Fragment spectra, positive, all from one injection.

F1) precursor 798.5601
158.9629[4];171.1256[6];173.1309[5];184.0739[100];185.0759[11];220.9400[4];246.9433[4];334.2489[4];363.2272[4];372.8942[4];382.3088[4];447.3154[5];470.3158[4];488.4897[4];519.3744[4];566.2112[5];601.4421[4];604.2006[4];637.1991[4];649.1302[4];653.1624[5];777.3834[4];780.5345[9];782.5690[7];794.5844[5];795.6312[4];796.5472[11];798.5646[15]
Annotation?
Likely formula C44H80NO9P ([M+H]+, ion C44H81NO9P+). Likely class: Glycerophospholipids. It comes off at 511 s.

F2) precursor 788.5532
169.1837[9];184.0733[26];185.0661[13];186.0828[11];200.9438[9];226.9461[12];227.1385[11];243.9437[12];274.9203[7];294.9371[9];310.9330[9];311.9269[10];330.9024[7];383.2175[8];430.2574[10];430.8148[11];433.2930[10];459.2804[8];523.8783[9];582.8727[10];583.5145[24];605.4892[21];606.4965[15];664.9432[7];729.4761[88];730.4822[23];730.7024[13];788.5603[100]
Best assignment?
Neutral losses: C3H9N to 729.4761. Tentatively the lipid PC O-36:5 (C44H80NO7P, [M+Na]+). Another ion of the same compound would help confirm this. It comes off at 513 s.

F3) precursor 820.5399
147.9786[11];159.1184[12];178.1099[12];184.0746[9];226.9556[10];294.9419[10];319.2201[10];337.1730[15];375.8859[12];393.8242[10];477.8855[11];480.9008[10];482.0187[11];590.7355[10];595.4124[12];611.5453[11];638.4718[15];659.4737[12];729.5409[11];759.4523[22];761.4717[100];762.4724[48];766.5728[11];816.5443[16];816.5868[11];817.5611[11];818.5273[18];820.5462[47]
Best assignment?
Tentatively the lipid PC 36:4;O (C44H80NO9P, [M+Na]+). It comes off at 513 s.

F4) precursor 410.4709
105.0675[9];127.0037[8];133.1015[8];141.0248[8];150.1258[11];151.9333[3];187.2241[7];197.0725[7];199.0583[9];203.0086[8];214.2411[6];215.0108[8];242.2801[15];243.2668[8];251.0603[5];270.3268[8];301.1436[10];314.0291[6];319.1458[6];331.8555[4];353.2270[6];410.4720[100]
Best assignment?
Tentative composition C28H60N+. A better scan would help confirm this. It comes off at 515 s.

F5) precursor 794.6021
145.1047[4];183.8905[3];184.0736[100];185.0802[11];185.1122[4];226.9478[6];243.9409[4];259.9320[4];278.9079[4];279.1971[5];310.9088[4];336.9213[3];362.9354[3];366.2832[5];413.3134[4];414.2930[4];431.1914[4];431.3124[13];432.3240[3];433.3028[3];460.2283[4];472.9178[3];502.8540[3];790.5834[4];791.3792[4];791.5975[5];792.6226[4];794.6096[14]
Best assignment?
Fragment formulas: 431.3124 C27H43O4+, 279.1971 C17H27O3+, 185.0802 C9H13O4+. Tentatively the lipid PC O-38:5 (C46H84NO7P, [M+H]+). It comes off at 521 s.

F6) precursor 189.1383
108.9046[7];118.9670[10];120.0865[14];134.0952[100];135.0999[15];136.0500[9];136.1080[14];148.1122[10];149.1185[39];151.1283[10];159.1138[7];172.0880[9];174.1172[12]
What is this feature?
Tentative composition C12H17N2+. A better scan would help confirm this. It comes off at 527 s.

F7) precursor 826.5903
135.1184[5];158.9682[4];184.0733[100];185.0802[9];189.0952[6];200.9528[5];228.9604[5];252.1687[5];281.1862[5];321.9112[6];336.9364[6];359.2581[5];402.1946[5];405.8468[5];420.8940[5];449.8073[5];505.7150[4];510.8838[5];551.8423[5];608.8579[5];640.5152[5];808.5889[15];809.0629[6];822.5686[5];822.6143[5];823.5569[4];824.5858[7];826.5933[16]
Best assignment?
Tentative composition C46H85NO9P+. It comes off at 528 s.

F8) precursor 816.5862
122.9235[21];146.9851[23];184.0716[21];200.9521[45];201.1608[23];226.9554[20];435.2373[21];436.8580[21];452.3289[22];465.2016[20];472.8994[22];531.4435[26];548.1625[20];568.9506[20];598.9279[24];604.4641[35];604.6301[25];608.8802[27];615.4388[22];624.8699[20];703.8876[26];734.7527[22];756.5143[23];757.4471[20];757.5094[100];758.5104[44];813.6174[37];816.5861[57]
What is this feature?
Neutral losses: C3H9N to 757.5094. Tentative composition C46H84NNaO7P+. Another ion of the same compound would help confirm this. It comes off at 536 s.

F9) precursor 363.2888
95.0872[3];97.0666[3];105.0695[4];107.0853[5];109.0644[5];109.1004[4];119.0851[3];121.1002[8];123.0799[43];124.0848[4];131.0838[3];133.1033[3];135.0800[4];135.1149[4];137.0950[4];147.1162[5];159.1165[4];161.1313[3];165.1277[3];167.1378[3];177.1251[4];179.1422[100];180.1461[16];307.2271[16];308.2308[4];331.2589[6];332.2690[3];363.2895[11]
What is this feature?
Neutral losses: C4H8 to 307.2271. Main product ions: 307.2271 C19H31O3+, 179.1422 C12H19O+, 123.0799 C8H11O+. Tentatively methyl 11-(3,4-dimethyl-5-pentylfuran-2-yl)undec-10-enoate, CCCCCc1oc(C=CCCCCCCCCC(=O)OC)c(C)c1C or a related isomer (C23H38O3, [M+H]+). Likely class: Fatty Acyls. It comes off at 541 s.
Candidates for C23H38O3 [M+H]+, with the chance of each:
  methyl 11-(3,4-dimethyl-5-pentylfuran-2-yl)undec-10-enoate, CCCCCc1oc(C=CCCCCCCCCC(=O)OC)c(C)c1C, p=0.33
  something else, p=0.67

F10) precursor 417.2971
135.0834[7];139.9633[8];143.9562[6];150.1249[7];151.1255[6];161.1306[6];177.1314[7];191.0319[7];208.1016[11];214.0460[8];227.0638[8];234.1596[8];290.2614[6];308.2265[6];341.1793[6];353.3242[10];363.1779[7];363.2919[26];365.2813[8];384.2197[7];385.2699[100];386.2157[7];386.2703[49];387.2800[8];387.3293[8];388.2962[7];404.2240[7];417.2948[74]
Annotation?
Neutral losses: CH4O to 385.2699. Likely formula C24H42O4 ([M+Na]+, ion C24H42NaO4+). A better scan would help confirm this. It comes off at 543 s.

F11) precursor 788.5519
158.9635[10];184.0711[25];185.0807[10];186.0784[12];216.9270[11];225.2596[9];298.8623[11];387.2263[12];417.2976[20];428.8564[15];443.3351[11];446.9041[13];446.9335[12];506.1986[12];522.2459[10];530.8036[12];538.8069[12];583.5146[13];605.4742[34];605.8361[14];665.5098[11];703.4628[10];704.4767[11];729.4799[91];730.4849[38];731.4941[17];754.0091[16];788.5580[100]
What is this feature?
Neutral losses: C3H9N to 729.4799. Tentatively the lipid PC O-36:5 (C44H80NO7P, [M+Na]+). Another ion of the same compound would help confirm this. It comes off at 544 s.

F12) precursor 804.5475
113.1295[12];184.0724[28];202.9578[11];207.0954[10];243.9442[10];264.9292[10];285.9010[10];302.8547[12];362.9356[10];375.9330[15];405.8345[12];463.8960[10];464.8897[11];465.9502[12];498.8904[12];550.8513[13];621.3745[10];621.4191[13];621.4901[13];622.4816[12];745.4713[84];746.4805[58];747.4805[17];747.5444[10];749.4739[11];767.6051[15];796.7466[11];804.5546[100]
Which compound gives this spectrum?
Neutral losses: C3H9N to 745.4713. Tentatively the lipid PC 36:4 (C44H80NO8P, [M+Na]+). Another ion of the same compound would help confirm this. It comes off at 546 s.

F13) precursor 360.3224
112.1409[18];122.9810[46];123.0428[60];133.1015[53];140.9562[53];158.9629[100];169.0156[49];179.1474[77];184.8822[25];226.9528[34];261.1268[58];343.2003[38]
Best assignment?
Tentative composition C22H43NNaO+. Another ion of the same compound would help confirm this. Some main peaks are unassigned, so the spectrum may be mixed. It comes off at 549 s.

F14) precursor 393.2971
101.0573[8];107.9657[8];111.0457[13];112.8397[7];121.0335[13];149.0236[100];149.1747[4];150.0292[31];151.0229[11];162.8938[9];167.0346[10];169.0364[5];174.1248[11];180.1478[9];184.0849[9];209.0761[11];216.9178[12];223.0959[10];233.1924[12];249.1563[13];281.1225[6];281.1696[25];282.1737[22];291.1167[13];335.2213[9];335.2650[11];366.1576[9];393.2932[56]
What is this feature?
The ion is C22H42NaO4+. A better scan would help confirm this. It comes off at 553 s.

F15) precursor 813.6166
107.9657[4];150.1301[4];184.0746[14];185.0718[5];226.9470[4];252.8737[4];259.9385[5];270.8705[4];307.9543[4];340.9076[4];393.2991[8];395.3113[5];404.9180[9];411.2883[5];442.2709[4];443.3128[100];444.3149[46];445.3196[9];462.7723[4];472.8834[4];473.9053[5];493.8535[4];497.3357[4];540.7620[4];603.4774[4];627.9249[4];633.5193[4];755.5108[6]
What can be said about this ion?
Tentative composition C45H86N2O8P+. Another ion of the same compound would help confirm this. It comes off at 555 s.

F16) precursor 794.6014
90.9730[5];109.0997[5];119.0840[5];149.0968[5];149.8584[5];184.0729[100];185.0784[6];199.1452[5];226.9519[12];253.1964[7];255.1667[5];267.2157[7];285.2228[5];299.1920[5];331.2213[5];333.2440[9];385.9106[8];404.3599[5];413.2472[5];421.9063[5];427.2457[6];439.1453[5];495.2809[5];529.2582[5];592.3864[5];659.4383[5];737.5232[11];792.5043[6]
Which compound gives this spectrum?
Fragment formulas: 333.2440 C21H33O3+, 285.2228 C20H29O+, 253.1964 C19H25+, 184.0729 C5H15NO4P+, 119.0840 C9H11+, 109.0997 C8H13+. Likely the lipid PC O-38:5 (C46H84NO7P, [M+H]+). It comes off at 559 s.

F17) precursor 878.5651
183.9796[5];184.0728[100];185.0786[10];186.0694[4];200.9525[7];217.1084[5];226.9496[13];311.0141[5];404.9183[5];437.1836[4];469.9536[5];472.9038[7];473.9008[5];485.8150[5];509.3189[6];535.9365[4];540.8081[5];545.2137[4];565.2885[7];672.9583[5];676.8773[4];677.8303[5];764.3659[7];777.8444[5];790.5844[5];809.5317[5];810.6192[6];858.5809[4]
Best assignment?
Likely the lipid PC 44:12 (C52H80NO8P, [M+H]+). A better scan would help confirm this. It comes off at 572 s.

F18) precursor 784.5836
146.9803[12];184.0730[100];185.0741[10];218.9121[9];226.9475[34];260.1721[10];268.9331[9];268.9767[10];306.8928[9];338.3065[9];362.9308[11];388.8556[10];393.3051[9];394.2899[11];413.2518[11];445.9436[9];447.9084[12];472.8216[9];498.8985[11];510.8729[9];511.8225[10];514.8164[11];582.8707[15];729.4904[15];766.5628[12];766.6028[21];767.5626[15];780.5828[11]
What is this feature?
Assigned ions: 767.5626 C44H80O8P+, 338.3065 C21H40NO2+, 184.0730 C5H15NO4P+. Likely formula C44H82NO8P ([M+H]+, ion C44H83NO8P+). It comes off at 579 s.

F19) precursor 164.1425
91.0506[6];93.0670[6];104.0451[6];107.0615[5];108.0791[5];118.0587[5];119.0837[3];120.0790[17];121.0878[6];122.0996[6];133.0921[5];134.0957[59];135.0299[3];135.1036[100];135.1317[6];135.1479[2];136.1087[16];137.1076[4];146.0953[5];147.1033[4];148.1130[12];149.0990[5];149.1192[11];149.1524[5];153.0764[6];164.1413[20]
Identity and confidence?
Likely formula C11H17N ([M+H]+, ion C11H18N+). A better scan would help confirm this. It comes off at 580 s.

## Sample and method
Source: Acropora yongei
Acquired on: maXis
Method: C18 UPLC, positive ESI, maXis Q-TOF
Material: coral tissue extract
Extract: 70% methanol
Title: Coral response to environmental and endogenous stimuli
